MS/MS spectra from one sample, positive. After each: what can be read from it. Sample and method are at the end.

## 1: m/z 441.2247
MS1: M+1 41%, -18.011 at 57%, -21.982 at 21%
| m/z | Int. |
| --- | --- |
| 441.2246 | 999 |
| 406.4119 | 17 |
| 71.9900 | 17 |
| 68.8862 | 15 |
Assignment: Tentative composition C24H34NaO6+. Another ion of the same compound would help confirm this. RT = 308 s Collision energy 23.

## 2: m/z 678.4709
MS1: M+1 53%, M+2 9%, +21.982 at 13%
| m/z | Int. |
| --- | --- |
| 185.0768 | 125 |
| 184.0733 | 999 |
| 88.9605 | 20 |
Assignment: Tentative composition C35H69NO9P+. This scan alone may not settle the call. Confidence 0.82. RT = 310 s Collision energy 23.
Fragment ions: 184.0733: C5H15NO4P+

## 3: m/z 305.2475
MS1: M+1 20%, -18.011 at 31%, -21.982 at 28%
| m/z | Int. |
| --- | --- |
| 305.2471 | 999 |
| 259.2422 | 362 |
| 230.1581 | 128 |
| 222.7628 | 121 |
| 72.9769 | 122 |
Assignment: The ion is C20H33O2+. RT = 311 s Collision energy 23.

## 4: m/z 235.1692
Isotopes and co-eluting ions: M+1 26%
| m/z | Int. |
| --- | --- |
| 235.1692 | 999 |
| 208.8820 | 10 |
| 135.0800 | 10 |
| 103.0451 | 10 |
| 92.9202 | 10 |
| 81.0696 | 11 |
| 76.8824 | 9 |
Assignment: Tentative composition C15H23O2+. RT = 311 s Collision energy 23.

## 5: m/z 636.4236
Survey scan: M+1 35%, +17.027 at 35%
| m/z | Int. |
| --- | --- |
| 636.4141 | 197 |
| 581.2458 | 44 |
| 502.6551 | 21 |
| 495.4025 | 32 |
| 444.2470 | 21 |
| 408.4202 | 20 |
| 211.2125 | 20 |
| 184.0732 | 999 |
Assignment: Tentative composition C32H63NO9P+. Likely class: Glycerophospholipids. Confidence 0.79. RT = 312 s Collision energy 23.
Fragment ions: 184.0732: C5H15NO4P+

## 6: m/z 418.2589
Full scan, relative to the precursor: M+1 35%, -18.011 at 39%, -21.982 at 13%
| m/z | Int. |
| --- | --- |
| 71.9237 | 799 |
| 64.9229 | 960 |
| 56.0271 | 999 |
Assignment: Tentative composition C24H36NO5+. RT = 314 s Collision energy 23.

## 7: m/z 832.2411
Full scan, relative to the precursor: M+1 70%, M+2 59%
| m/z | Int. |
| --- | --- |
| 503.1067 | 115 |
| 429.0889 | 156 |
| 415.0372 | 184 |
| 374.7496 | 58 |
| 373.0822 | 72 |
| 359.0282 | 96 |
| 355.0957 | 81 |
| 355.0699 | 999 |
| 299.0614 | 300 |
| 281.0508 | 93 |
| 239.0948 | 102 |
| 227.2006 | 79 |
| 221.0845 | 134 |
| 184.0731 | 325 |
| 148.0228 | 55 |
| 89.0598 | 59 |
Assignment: Likely siloxane background ion. Confidence 0.95. RT = 315 s Collision energy 23.

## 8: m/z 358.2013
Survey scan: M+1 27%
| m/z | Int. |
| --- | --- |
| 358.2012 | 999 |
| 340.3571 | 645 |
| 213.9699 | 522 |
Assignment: The ion is C21H28NO4+. This scan alone may not settle the call. RT = 315 s Collision energy 23.

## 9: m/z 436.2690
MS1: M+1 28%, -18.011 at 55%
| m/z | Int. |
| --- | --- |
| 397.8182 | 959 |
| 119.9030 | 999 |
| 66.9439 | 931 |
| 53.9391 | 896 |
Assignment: Tentative composition C24H38NO6+. This scan alone may not settle the call. Much of the strong signal is not assigned to this ion. RT = 315 s Collision energy 23.

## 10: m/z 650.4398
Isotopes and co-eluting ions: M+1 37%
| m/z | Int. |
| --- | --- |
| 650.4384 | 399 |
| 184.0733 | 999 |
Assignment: Likely the lipid PC 25:1;O (C33H64NO9P, [M+H]+). Confidence 0.81. RT = 316 s Collision energy 23.
Fragment ions: 650.4384: precursor | 184.0733: C5H15NO4P+

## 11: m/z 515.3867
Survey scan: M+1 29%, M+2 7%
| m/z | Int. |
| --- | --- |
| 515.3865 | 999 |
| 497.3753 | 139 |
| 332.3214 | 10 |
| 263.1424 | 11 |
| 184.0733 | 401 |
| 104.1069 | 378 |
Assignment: Precursor loses H2O to 497.3753. RT = 316 s Collision energy 23.

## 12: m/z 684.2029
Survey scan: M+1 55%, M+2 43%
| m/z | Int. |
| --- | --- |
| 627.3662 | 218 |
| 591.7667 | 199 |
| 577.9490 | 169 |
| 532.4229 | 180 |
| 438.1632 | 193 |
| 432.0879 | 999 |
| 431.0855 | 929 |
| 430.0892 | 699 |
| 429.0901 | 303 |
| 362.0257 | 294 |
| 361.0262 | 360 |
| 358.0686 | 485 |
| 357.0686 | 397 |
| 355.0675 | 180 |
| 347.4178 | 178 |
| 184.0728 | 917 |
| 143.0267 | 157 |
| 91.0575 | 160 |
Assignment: Likely siloxane background ion. This scan alone may not settle the call. Confidence 0.93. RT = 316 s Collision energy 23.

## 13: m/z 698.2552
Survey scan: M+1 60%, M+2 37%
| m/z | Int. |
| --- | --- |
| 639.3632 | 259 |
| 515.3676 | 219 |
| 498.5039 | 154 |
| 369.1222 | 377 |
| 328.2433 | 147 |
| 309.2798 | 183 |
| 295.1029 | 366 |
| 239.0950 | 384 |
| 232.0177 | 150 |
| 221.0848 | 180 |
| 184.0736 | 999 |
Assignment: Not annotated. RT = 317 s Collision energy 23.

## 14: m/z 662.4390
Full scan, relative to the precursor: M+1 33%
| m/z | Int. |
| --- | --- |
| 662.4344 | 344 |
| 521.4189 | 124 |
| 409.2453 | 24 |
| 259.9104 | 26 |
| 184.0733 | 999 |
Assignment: Tentative composition C34H65NO9P+. Confidence 0.63. RT = 317 s Collision energy 23.
Fragment ions: 662.4344: precursor | 521.4189: C32H57O5+ | 184.0733: C5H15NO4P+

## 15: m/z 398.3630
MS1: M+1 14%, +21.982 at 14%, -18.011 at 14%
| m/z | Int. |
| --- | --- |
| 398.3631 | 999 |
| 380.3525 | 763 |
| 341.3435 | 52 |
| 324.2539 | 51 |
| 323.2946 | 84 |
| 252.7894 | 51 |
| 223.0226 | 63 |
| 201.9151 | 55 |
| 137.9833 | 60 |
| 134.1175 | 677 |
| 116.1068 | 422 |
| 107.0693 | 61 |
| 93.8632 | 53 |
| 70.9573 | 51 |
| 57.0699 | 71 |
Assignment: A weak lead: FA 18:1 amide of diisopropanolamine, C24H47NO3, [M+H]+. Confidence 0.61. RT = 317 s Collision energy 23.
Fragment ions: 398.3631: precursor | 380.3525: C24H46NO2+ (H2O lost) | 323.2946: C21H39O2+ (C3H9NO lost) | 134.1175: C6H16NO2+ | 116.1068: C6H14NO+ | 107.0693: C4H11O3+ | 57.0699: C4H9+

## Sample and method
Organism or sample type: Homo sapiens
Acquired on: Thermo Orbitrap Exploris 240
This injection: time: 24 hours post infection; strain: HFF-hTERT fibroblasts; treatment: mock infection; material: cultured fibroblast cells; chromatography: Reversed phase; Phenomenex Kinetex C18 (100 x 2.1mm,2.6um)
Title: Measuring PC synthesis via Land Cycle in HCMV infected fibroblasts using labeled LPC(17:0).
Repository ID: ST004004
